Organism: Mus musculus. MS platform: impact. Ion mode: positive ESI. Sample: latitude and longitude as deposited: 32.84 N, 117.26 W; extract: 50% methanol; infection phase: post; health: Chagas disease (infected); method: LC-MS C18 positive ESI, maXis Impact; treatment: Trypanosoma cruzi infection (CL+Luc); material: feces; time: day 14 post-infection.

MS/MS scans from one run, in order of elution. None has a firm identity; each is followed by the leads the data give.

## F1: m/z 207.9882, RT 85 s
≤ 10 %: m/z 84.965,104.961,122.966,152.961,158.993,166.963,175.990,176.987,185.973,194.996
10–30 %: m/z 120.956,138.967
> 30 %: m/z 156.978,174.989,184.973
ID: Likely inorganic or metal-containing ion. Confidence 0.80.

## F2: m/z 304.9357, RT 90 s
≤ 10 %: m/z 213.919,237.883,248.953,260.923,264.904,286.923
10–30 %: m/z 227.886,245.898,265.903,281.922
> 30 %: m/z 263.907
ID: Likely inorganic or metal-containing ion. Confidence 0.80.

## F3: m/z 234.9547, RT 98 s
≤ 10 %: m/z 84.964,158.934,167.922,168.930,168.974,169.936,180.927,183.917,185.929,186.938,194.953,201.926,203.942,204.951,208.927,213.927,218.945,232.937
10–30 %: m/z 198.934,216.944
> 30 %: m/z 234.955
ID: Likely inorganic or metal-containing ion. Confidence 0.80.
